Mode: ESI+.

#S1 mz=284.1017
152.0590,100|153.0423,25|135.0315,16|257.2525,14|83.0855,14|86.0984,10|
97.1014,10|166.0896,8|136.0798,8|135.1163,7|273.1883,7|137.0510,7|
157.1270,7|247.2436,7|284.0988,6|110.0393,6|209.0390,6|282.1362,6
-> C10H14N5O5+; most likely C10H13N5O5 as [M+H]+. No structure assigned. Estimated probability 0.78. Eluted at 1.1 min.
Possible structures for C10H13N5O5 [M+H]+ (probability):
Guanosine, Nc1nc2c(ncn2C2OC(CO)C(O)C2O)c(=O)[nH]1 0.26
Nc1nc2c(ncn2CC2OC(O)C(O)C2O)c(=O)[nH]1 0.06
Nc1nc2c(ncn2C2(O)C(O)COC2CO)c(=O)[nH]1 0.03
something else 0.65
Fragment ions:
m/z 83.0855 C6H11+
m/z 97.1014 C7H13+
m/z 152.0590 C5H6N5O+
m/z 153.0423 C5H5N4O2+
m/z 284.0988 C10H14N5O5+ (precursor)

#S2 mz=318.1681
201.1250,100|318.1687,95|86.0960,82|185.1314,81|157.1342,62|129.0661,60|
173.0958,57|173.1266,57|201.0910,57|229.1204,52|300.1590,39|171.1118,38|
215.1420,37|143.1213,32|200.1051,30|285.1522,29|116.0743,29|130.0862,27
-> C13H24N3O6+; most likely C13H23N3O6 as [M+H]+. No structure assigned. A better scan would help confirm this. Estimated probability 0.79. Eluted at 1.5 min.
Fragment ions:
m/z 86.0960 C5H12N+
m/z 129.0661 C5H9N2O2+
m/z 130.0862 C6H12NO2+
m/z 157.1342 C8H17N2O+
m/z 185.1314 C9H17N2O2+
m/z 200.1051 C8H14N3O3+
m/z 201.1250 C9H17N2O3+
m/z 215.1420 C10H19N2O3+
m/z 229.1204 C10H17N2O4+ loss of C3H7NO2
m/z 300.1590 C13H22N3O5+ loss of H2O
m/z 318.1687 C13H24N3O6+ (precursor)

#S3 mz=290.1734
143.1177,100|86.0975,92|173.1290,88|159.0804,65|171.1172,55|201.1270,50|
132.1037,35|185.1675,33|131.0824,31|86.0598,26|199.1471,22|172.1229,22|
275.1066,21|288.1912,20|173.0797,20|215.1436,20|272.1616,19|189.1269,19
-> Ion formula probably C12H24N3O5+. A better scan would help confirm this. Estimated probability 0.72. Eluted at 1.7 min.
Fragment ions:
m/z 86.0598 C4H8NO+
m/z 86.0975 C5H12N+
m/z 131.0824 C5H11N2O2+
m/z 132.1037 C6H14NO2+
m/z 143.1177 C7H15N2O+
m/z 173.1290 C8H17N2O2+
m/z 185.1675 C10H21N2O+
m/z 199.1471 C10H19N2O2+ loss of C2H5NO3
m/z 201.1270 C9H17N2O3+ loss of C3H7NO2
m/z 272.1616 C12H22N3O4+ loss of H2O

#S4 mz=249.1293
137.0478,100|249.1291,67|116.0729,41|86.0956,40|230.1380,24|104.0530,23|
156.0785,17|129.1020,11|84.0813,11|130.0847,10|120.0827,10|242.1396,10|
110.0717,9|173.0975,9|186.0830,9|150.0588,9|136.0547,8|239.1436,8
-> Composition C10H21N2O3S+; not identified further. Likely class: Carboxylic acids and derivatives. A better scan would help confirm this. Estimated probability 0.94. Eluted at 1.7 min.
Fragment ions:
m/z 84.0813 C5H10N+
m/z 86.0956 C5H12N+
m/z 104.0530 C4H10NS+
m/z 116.0729 C5H10NO2+
m/z 120.0827 C8H10N+
m/z 129.1020 C6H13N2O+
m/z 150.0588 C5H12NO2S+ loss of C5H9NO
m/z 249.1291 C10H21N2O3S+ (precursor)

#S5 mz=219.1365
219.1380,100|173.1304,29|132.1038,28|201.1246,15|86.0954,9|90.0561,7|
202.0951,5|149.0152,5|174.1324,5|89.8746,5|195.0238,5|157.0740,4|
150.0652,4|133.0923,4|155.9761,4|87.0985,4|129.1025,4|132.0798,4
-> C9H19N2O4+; most likely C9H18N2O4 as [M+H]+. No structure assigned. A better scan would help confirm this. Estimated probability 0.83. Eluted at 1.3 min.
Possible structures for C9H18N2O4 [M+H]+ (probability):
Serylleucine, CC(C)CC(NC(=O)C(N)CO)C(=O)O 0.35
Ser-Ile, CCC(C)C(NC(=O)C(N)CO)C(=O)O 0.03
something else 0.62
Fragment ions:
m/z 86.0954 C5H12N+
m/z 90.0561 C3H8NO2+
m/z 129.1025 C6H13N2O+ loss of C3H6O3
m/z 132.1038 C6H14NO2+ loss of C3H5NO2
m/z 173.1304 C8H17N2O2+ loss of CH2O2
m/z 201.1246 C9H17N2O3+ loss of H2O
m/z 219.1380 C9H19N2O4+ (precursor)

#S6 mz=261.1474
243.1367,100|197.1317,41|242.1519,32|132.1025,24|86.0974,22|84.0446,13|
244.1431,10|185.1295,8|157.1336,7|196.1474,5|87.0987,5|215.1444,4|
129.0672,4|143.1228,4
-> Tentatively Glu-Leu, CC(C)CC(NC(=O)C(N)CCC(=O)O)C(=O)O or a related isomer (C11H20N2O5, [M+H]+). Estimated probability 0.50. Eluted at 1.5 min.
Possible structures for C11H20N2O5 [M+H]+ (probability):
Glu-Leu, CC(C)CC(NC(=O)C(N)CCC(=O)O)C(=O)O 0.18
glutamylisoleucine, CCC(C)C(NC(=O)C(N)CCC(=O)O)C(=O)O 0.14
gamma-Glutamylleucine, CC(C)CC(NC(=O)CCC(N)C(=O)O)C(=O)O 0.05
something else 0.63
Fragment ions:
m/z 84.0446 C4H6NO+
m/z 86.0974 C5H12N+
m/z 129.0672 C5H9N2O2+
m/z 132.1025 C6H14NO2+
m/z 157.1336 C8H17N2O+
m/z 185.1295 C9H17N2O2+ loss of C2H4O3
m/z 197.1317 C10H17N2O2+ loss of CH2O2 + H2O
m/z 243.1367 C11H19N2O4+ loss of H2O

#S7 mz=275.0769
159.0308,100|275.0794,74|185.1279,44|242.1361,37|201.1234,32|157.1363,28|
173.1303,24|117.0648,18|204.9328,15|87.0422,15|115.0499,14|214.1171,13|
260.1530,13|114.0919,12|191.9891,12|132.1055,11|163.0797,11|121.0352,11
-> Composition C10H12N4NaO4+; not identified further. This ion alone may not settle the call. Eluted at 1.4 min.

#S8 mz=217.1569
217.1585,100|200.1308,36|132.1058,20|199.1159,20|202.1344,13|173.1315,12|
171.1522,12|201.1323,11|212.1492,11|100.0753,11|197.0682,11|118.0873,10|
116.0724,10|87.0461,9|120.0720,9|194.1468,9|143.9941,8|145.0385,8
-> Composition C10H21N2O3+; not identified further. A better scan would help confirm this. Eluted at 1.4 min.

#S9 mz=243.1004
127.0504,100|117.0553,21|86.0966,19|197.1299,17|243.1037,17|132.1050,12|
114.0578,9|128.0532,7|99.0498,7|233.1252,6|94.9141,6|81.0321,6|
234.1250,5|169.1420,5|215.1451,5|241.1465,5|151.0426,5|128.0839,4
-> Ion formula probably C10H15N2O5+. A better scan would help confirm this. Estimated probability 0.84. Eluted at 1.6 min.
Fragment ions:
m/z 86.0966 C5H12N+
m/z 114.0578 C5H8NO2+
m/z 117.0553 C5H9O3+
m/z 127.0504 C5H7N2O2+

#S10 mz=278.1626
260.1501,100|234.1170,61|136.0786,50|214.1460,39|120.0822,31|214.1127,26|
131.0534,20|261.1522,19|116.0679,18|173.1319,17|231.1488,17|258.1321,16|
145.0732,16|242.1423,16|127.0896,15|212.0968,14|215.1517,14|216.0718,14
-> Ion formula probably C12H24NO6+. A better scan would help confirm this. Estimated probability 0.81. Eluted at 1.5 min.
Possible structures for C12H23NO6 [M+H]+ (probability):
O=C(O)CCCCCN1CC(O)C(O)C(O)C1CO 0.07
CC(C)(CNC(=O)C(O)C(C)(C)CO)C(O)C(=O)O 0.05
something else 0.88
Fragment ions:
m/z 120.0822 C8H10N+
m/z 136.0786 C8H10NO+
m/z 214.1460 C11H20NO3+ loss of CH2O2 + H2O
m/z 242.1423 C12H20NO4+ loss of 2 H2O
m/z 260.1501 C12H22NO5+ loss of H2O

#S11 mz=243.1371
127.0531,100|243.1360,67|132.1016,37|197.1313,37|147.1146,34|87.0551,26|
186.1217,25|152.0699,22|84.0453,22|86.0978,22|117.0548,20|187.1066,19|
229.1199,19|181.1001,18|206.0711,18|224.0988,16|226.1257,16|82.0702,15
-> C11H19N2O4+; most likely C11H18N2O4 as [M+H]+. No structure assigned. A better scan would help confirm this. Estimated probability 0.70. Eluted at 1.5 min.
Possible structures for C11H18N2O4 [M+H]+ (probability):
Pyroglutamylleucine, CC(C)CC(NC(=O)C1CCC(=O)N1)C(=O)O 0.28
PyroglutamylIsoleucine, CCC(C)C(NC(=O)C1CCC(=O)N1)C(=O)O 0.05
something else 0.67
Fragment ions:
m/z 84.0453 C4H6NO+
m/z 86.0978 C5H12N+
m/z 87.0551 C3H7N2O+
m/z 117.0548 C5H9O3+
m/z 127.0531 C5H7N2O2+
m/z 132.1016 C6H14NO2+
m/z 147.1146 C6H15N2O2+ loss of C5H4O2
m/z 181.1001 C9H13N2O2+ loss of C2H6O2
m/z 197.1313 C10H17N2O2+ loss of CH2O2
m/z 229.1199 C10H17N2O4+ loss of CH2
m/z 243.1360 C11H19N2O4+ (precursor)

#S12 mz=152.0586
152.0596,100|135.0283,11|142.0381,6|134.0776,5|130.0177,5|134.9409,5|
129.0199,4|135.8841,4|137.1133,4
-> Ion formula probably C5H6N5O+. A better scan would help confirm this. Eluted at 1.3 min.

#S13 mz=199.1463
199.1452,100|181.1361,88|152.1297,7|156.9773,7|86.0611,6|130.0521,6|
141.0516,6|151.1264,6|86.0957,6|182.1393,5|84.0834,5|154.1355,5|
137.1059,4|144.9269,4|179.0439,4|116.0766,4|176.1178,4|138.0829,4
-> C10H19N2O2+; most likely C10H18N2O2 as [M+H]+. No structure assigned. A better scan would help confirm this. Estimated probability 0.74. Eluted at 1.5 min.
Fragment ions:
m/z 86.0611 C4H8NO+
m/z 86.0957 C5H12N+
m/z 181.1361 C10H17N2O+ loss of H2O
m/z 199.1452 C10H19N2O2+ (precursor)

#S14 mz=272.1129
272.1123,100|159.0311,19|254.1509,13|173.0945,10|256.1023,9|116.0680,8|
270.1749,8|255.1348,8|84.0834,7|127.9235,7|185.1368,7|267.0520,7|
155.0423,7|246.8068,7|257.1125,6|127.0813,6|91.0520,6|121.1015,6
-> Ion formula probably C10H19NNaO6+. This ion alone may not settle the call. Eluted at 1.5 min.

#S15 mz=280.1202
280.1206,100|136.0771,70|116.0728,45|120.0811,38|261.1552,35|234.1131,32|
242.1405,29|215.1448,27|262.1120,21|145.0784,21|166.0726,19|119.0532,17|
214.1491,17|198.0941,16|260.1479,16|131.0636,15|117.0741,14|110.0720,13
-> Ion formula probably C14H18NO5+. A better scan would help confirm this. Estimated probability 0.83. Eluted at 1.6 min.
Fragment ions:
m/z 116.0728 C5H10NO2+
m/z 120.0811 C8H10N+
m/z 136.0771 C8H10NO+
m/z 166.0726 C5H12NO5+
m/z 198.0941 C13H12NO+ loss of CH6O4
m/z 234.1131 C13H16NO3+ loss of CH2O2
m/z 262.1120 C14H16NO4+ loss of H2O
m/z 280.1206 C14H18NO5+ (precursor)

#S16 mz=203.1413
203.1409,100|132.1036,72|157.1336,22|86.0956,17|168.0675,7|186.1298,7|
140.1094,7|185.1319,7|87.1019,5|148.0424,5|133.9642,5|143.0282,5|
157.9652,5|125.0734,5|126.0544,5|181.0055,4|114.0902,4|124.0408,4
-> Ion formula probably C9H19N2O3+. Likely class: Carboxylic acids and derivatives. Estimated probability 0.86. Eluted at 1.4 min.
Possible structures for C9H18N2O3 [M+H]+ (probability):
Ala-Leu, CC(C)CC(NC(=O)C(C)N)C(=O)O 0.26
Ala-Ile, CCC(C)C(NC(=O)C(C)N)C(=O)O 0.14
2-(3-aminopropanoylamino)-3-methylpentanoic acid, CCC(C)C(NC(=O)CCN)C(=O)O 0.04
something else 0.56
Fragment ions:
m/z 86.0956 C5H12N+
m/z 125.0734 C6H9N2O+ loss of C3H10O2
m/z 126.0544 C6H8NO2+ loss of C3H11NO
m/z 132.1036 C6H14NO2+ loss of C3H5NO
m/z 140.1094 C8H14NO+ loss of CH5NO2
m/z 157.1336 C8H17N2O+ loss of CH2O2
m/z 185.1319 C9H17N2O2+ loss of H2O
m/z 203.1409 C9H19N2O3+ (precursor)

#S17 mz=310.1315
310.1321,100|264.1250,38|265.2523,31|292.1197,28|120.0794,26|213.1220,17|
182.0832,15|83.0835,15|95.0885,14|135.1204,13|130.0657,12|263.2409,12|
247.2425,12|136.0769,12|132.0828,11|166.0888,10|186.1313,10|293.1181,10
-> Ion formula probably C15H20NO6+. A better scan would help confirm this. Estimated probability 0.85. Eluted at 1.6 min.
Possible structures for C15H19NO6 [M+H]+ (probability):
COC(=O)CC(C)C(=O)NC(Cc1ccc(O)cc1)C(=O)O 0.09
CC(CCC(=O)O)C(=O)NC(Cc1ccc(O)cc1)C(=O)O 0.05
O=C(O)CCCCC(=O)NC(Cc1ccc(O)cc1)C(=O)O (in silico) 0.03
something else 0.83
Fragment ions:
m/z 130.0657 C9H8N+
m/z 132.0828 C9H10N+
m/z 136.0769 C8H10NO+
m/z 166.0888 C9H12NO2+
m/z 182.0832 C9H12NO3+
m/z 186.1313 C13H16N+
m/z 264.1250 C14H18NO4+ loss of CH2O2
m/z 292.1197 C15H18NO5+ loss of H2O
m/z 310.1321 C15H20NO6+ (precursor)

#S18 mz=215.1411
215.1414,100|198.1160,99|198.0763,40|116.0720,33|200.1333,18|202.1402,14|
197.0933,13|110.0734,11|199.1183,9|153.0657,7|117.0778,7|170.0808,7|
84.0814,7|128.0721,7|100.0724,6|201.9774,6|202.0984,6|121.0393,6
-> C10H19N2O3+; most likely C10H18N2O3 as [M+H]+. No structure assigned. A better scan would help confirm this. Estimated probability 0.74. Eluted at 1.5 min.
Fragment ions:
m/z 84.0814 C5H10N+
m/z 116.0720 C5H10NO2+ loss of C5H9NO
m/z 128.0721 C6H10NO2+ loss of C4H9NO
m/z 153.0657 C7H9N2O2+ loss of C3H10O
m/z 170.0808 C8H12NO3+ loss of C2H7N
m/z 198.1160 C10H16NO3+ loss of NH3
m/z 215.1414 C10H19N2O3+ (precursor)

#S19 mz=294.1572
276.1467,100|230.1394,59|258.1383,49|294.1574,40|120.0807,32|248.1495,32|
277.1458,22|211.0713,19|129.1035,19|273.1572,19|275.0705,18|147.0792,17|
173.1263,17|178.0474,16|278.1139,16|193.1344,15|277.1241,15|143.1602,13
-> Ion formula probably C12H24NO7+. Estimated probability 0.57. Eluted at 1.5 min.
Fragment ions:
m/z 120.0807 C8H10N+
m/z 230.1394 C11H20NO4+ loss of CH2O2 + H2O
m/z 248.1495 C11H22NO5+ loss of CH2O2
m/z 258.1383 C12H20NO5+ loss of 2 H2O
m/z 276.1467 C12H22NO6+ loss of H2O
m/z 294.1574 C12H24NO7+ (precursor)

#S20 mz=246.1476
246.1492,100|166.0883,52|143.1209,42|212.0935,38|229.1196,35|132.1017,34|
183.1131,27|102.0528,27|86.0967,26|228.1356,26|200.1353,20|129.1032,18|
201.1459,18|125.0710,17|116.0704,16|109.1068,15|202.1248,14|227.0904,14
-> C10H20N3O4+; most likely C10H19N3O4 as [M+H]+. No structure assigned. A better scan would help confirm this. Estimated probability 0.73. Eluted at 1.5 min.
Possible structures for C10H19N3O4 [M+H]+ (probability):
Gly-Leu-Gly, CC(C)CC(NC(=O)CN)C(=O)NCC(=O)O 0.15
Gly-Gly-Ile, CCC(C)C(NC(=O)CNC(=O)CN)C(=O)O 0.06
something else 0.79
Fragment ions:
m/z 86.0967 C5H12N+
m/z 116.0704 C5H10NO2+
m/z 125.0710 C6H9N2O+
m/z 129.1032 C6H13N2O+
m/z 132.1017 C6H14NO2+
m/z 143.1209 C7H15N2O+
m/z 166.0883 C9H12NO2+ loss of CH8N2O2
m/z 183.1131 C9H15N2O2+ loss of CH5NO2
m/z 228.1356 C10H18N3O3+ loss of H2O
m/z 229.1196 C10H17N2O4+ loss of NH3
m/z 246.1492 C10H20N3O4+ (precursor)

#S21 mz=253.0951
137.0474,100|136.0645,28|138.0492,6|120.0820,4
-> [M+H]+ of C10H12N4O4; best candidate, uncertain: Deoxyinosine, O=c1[nH]cnc2c1ncn2C1CC(O)C(CO)O1. Likely class: Purine nucleosides. Estimated probability 0.59. Eluted at 1.3 min.
Possible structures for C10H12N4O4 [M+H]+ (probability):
Deoxyinosine, O=c1[nH]cnc2c1ncn2C1CC(O)C(CO)O1 0.59
something else 0.41
Fragment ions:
m/z 120.0820 C8H10N+
m/z 137.0474 C5H5N4O+

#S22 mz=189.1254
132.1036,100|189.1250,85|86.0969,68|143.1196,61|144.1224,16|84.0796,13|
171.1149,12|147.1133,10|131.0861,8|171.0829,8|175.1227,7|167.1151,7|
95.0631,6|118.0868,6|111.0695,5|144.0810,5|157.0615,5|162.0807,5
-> Likely Gly-Leu, CC(C)CC(NC(=O)CN)C(=O)O or a close isomer (C8H16N2O3, [M+H]+). Estimated probability 0.75. Eluted at 1.7 min.
Possible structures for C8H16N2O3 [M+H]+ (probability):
Gly-Leu, CC(C)CC(NC(=O)CN)C(=O)O 0.75
Gly-Ile, CCC(C)C(NC(=O)CN)C(=O)O 0.04
something else 0.21
Fragment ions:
m/z 84.0796 C5H10N+
m/z 86.0969 C5H12N+
m/z 118.0868 C5H12NO2+ loss of C3H5NO
m/z 132.1036 C6H14NO2+ loss of C2H3NO
m/z 143.1196 C7H15N2O+ loss of CH2O2
m/z 147.1133 C6H15N2O2+ loss of C2H2O
m/z 171.1149 C8H15N2O2+ loss of H2O
m/z 189.1250 C8H17N2O3+ (precursor)

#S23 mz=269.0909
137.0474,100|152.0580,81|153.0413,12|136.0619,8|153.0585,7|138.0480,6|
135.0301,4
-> Tentatively Inosine, O=c1nc[nH]c2c1ncn2C1OC(CO)C(O)C1O or a related isomer (C10H12N4O5, [M+H]+). A better scan would help confirm this. Estimated probability 0.51. Eluted at 1.1 min.
Possible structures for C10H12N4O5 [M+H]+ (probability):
Inosine, O=c1nc[nH]c2c1ncn2C1OC(CO)C(O)C1O 0.38
Allopurinol riboside, OCC1OC(n2ncc3c(O)ncnc32)C(O)C1O 0.16
something else 0.46
Fragment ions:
m/z 136.0619 C4H10NO4+
m/z 137.0474 C5H5N4O+
m/z 152.0580 C4H10NO5+
m/z 153.0413 C5H5N4O2+

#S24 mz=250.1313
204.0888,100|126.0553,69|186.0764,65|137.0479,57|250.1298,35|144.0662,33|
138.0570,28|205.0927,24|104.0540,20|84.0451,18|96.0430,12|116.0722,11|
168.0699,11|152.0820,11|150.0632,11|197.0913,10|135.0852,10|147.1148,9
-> [M+H]+ of C10H19NO6; best candidate, uncertain: CCOC1OC(CO)C(O)C(O)C1NC(C)=O. Likely class: Organooxygen compounds. Estimated probability 0.63. Eluted at 1.5 min.
Possible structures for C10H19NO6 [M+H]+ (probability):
CCOC1OC(CO)C(O)C(O)C1NC(C)=O 0.63
COC1OC(CO)C(O)C(OC)C1NC(C)=O 0.03
something else 0.34
Fragment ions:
m/z 84.0451 C4H6NO+
m/z 116.0722 C5H10NO2+
m/z 126.0553 C6H8NO2+
m/z 138.0570 C7H8NO2+
m/z 144.0662 C6H10NO3+
m/z 186.0764 C8H12NO4+ loss of C2H8O2
m/z 204.0888 C8H14NO5+ loss of C2H6O
m/z 250.1298 C10H20NO6+ (precursor)

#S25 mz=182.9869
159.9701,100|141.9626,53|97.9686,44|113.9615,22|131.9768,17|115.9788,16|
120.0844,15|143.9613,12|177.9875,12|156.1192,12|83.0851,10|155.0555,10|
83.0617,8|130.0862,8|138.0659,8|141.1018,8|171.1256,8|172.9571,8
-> Likely inorganic or metal-containing ion. Estimated probability 0.80. Eluted at 1.1 min.

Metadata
Organism or sample type: Mus musculus
Instrument: maXis
Study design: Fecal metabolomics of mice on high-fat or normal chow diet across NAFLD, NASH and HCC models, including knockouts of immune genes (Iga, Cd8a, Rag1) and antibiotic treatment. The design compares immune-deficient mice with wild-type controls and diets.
Extract: ethanol-water (9:1)
Strain: C57Bl/6
Material: feces
Method: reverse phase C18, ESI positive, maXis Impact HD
Antibiotics: none
Treatment: high-fat diet
Health: NASH, HCC, CD8KO
Genotype: Cd8a knockout
Time: 11 months
Study: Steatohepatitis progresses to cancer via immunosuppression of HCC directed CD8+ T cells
